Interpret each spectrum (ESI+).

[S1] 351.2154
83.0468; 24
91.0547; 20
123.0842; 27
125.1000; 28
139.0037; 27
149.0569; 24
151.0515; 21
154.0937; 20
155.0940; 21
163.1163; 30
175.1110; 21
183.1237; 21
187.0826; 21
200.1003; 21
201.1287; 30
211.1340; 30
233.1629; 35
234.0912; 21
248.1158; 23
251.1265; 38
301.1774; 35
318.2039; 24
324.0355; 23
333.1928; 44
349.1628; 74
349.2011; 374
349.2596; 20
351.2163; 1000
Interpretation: Ion formula probably C18H32NaO5+. A better scan would help confirm this. Observed at 3.3 min.

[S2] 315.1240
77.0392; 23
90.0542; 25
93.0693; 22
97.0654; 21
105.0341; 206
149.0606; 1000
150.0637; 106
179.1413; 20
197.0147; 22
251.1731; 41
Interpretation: [M+H]+ of C18H18O5; best candidate, uncertain: Diethylene glycol dibenzoate, O=C(OCCOCCOC(=O)c1ccccc1)c1ccccc1. Class: Benzene and substituted derivatives. A better scan would help confirm this. Estimated probability 0.68. Observed at 3.2 min.
Peak formulas, by exact mass: 105.0341: C7H5O+; 149.0606: C9H9O2+
Chance of each structure for C18H18O5 [M+H]+: Diethylene glycol dibenzoate, O=C(OCCOCCOC(=O)c1ccccc1)c1ccccc1: 0.68; not listed: 0.32

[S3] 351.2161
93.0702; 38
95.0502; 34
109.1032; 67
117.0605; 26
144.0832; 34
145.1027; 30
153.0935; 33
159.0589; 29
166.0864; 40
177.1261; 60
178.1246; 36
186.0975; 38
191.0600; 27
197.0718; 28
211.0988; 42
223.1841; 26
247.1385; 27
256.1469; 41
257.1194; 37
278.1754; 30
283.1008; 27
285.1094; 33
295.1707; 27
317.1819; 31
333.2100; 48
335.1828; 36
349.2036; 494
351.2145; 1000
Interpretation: Ion formula probably C18H32NaO5+. A better scan would help confirm this. Observed at 3.2 min.

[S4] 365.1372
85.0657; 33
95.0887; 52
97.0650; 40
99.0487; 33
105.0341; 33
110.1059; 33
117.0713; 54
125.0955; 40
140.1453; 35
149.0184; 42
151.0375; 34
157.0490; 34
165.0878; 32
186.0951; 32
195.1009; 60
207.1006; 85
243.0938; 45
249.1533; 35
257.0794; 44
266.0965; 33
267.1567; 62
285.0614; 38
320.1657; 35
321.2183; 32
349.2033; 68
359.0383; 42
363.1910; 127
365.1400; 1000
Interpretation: Fragments with one fitting formula: 85.0657 C5H9O+. Observed at 3.2 min.

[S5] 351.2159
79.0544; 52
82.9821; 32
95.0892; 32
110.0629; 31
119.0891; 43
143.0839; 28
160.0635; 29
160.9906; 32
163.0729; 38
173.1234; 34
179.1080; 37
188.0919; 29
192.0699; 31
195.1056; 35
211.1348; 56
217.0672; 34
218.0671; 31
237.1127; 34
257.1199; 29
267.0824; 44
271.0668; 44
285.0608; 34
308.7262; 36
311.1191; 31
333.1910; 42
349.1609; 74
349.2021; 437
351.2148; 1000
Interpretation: Ion formula probably C18H32NaO5+. A better scan would help confirm this. Observed at 3.2 min.

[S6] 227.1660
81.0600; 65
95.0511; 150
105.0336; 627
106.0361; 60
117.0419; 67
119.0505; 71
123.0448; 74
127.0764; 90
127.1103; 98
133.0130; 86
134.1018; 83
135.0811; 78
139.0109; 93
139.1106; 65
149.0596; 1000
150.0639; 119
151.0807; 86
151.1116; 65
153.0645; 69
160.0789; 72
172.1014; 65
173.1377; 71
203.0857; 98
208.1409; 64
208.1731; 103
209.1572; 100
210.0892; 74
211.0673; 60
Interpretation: Ion formula probably C13H23O3+. This ion alone may not settle the call. Some main peaks are unassigned, so the spectrum may be mixed. Observed at 3.3 min.

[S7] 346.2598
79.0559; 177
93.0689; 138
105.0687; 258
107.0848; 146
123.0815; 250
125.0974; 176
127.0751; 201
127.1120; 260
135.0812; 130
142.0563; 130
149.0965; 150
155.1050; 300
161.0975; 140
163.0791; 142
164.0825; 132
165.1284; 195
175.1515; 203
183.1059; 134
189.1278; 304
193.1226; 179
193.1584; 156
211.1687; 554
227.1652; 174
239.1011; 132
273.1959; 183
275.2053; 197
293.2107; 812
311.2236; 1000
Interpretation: Ion formula probably C18H36NO5+. Estimated probability 0.83. Observed at 3.3 min.
Peak formulas, by exact mass: 93.0689: C7H9+; 107.0848: C8H11+; 123.0815: C8H11O+; 125.0974: C8H13O+; 127.0751: C7H11O2+; 127.1120: C8H15O+; 135.0812: C9H11O+; 149.0965: C10H13O+; 161.0975: C11H13O+; 164.0825: C10H12O2+•; 165.1284: C11H17O+; 189.1278: C13H17O+; 211.1687: C13H23O2+; 227.1652: C13H23O3+; 293.2107: C18H29O3+; 311.2236: C18H31O4+

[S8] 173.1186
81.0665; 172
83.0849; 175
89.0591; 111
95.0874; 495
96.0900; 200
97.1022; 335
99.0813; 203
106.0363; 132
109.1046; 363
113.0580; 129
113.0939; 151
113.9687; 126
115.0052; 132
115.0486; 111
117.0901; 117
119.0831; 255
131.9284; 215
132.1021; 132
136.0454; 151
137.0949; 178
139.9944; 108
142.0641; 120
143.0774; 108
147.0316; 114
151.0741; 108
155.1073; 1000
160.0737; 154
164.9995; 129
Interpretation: C9H17O3+; most likely C9H16O3 as [M+H]+. No structure assigned. Some main peaks are unassigned, so the spectrum may be mixed. Observed at 3.2 min.

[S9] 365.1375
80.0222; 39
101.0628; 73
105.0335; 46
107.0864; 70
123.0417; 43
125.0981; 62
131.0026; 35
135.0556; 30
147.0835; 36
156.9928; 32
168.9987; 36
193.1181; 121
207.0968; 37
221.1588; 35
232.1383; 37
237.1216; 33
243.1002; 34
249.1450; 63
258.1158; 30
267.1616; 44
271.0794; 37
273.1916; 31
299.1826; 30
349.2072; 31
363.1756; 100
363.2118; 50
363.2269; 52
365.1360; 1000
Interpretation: Ion formula probably C20H22NaO5+. A better scan would help confirm this. Observed at 3.3 min.

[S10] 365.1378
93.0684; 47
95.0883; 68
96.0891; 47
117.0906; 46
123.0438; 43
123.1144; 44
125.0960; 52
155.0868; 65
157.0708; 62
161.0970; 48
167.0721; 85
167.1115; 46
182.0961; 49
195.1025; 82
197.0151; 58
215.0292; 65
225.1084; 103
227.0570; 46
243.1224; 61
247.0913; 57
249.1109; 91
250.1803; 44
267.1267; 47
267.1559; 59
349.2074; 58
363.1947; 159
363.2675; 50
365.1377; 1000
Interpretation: Ion formula probably C20H22NaO5+. A better scan would help confirm this. Observed at 3.2 min.

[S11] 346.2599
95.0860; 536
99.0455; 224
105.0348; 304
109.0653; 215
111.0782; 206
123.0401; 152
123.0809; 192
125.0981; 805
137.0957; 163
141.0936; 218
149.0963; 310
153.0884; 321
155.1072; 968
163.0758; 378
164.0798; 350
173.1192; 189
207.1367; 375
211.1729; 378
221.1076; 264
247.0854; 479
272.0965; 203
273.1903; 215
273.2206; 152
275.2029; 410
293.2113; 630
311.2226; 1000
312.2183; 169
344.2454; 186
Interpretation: Ion formula probably C18H36NO5+. Observed at 3.3 min.

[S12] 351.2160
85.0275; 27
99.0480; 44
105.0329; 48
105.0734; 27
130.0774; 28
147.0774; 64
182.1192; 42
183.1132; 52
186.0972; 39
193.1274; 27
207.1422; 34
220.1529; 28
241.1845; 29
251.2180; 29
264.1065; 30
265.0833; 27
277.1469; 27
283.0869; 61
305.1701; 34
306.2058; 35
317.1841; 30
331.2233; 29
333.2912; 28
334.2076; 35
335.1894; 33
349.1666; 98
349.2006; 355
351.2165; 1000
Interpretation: Ion formula probably C18H32NaO5+. A better scan would help confirm this. Observed at 3.2 min.

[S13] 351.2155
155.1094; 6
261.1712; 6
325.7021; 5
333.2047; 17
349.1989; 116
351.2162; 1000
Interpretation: Ion formula probably C18H32NaO5+. Observed at 3.3 min.

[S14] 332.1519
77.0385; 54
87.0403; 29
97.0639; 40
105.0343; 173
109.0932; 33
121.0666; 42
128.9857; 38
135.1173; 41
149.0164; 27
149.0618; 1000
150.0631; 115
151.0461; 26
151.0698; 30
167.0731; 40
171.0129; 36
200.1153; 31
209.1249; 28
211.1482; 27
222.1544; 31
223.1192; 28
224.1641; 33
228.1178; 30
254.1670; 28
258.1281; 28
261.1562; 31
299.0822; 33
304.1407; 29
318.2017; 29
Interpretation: The ion is C18H22NO5+. A better scan would help confirm this. Some main peaks are unassigned, so the spectrum may be mixed. Observed at 3.3 min.

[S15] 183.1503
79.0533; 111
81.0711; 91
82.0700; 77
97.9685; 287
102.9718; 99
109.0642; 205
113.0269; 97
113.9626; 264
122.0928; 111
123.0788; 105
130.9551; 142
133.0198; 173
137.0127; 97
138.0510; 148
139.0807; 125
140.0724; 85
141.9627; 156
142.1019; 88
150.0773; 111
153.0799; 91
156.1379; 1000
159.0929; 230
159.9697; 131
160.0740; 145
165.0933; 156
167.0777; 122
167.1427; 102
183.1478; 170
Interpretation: The ion is C10H19N2O+. A better scan would help confirm this. Some main peaks are unassigned, so the spectrum may be mixed. Observed at 3.2 min.

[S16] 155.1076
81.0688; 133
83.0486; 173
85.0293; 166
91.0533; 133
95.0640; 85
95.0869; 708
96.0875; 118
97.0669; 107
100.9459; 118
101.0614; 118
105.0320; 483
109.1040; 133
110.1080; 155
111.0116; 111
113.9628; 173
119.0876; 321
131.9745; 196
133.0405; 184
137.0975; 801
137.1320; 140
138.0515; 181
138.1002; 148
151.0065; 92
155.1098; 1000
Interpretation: Neutral losses: H2O to 137.0975, C2H4O2 to 95.0869. Fragments with one fitting formula: 137.0975 C9H13O+, 95.0869 C7H11+, 85.0293 C4H5O2+. Observed at 3.2 min.

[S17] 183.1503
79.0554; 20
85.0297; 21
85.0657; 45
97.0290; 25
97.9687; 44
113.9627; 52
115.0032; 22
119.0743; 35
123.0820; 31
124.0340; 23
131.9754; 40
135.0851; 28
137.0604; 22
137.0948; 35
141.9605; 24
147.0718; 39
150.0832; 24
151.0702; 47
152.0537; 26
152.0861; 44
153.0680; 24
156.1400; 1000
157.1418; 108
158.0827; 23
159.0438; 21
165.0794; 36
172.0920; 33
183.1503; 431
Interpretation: The ion is C10H19N2O+. A better scan would help confirm this. Some main peaks are unassigned, so the spectrum may be mixed. Observed at 3.2 min.

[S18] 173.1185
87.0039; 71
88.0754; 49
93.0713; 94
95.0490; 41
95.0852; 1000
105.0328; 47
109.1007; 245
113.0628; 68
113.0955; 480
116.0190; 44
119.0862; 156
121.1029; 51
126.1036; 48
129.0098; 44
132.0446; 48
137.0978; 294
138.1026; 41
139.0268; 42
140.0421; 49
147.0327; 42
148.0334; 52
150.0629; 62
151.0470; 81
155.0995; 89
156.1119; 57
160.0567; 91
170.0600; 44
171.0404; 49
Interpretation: C9H17O3+; most likely C9H16O3 as [M+H]+. No structure assigned. Estimated probability 0.83. Observed at 3.3 min.
Peak formulas, by exact mass: 93.0713: C7H9+; 95.0490: C6H7O+; 95.0852: C7H11+; 109.1007: C8H13+; 113.0955: C7H13O+; 119.0862: C9H11+

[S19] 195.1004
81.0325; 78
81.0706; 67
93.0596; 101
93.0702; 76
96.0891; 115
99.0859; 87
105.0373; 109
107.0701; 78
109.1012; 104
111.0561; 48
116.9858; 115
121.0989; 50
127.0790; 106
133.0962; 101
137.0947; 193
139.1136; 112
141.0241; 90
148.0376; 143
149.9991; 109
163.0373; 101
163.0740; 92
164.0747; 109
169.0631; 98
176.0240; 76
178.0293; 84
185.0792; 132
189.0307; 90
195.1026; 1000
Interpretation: Neutral losses: CH4O to 163.0740, C2H2O3 to 121.0989. Fragments with one fitting formula: 109.1012 C8H13+, 107.0701 C4H11O3+, 93.0702 C7H9+, 81.0706 C6H9+. Observed at 3.3 min.

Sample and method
Source: Homo sapiens
Acquired on: maXis
This injection: recent antibiotic use: <1 week; extract: ethanol extraction; material: stool
Dataset: CMI - UVA Fecal Metabolomics 10.11.2018
Accession: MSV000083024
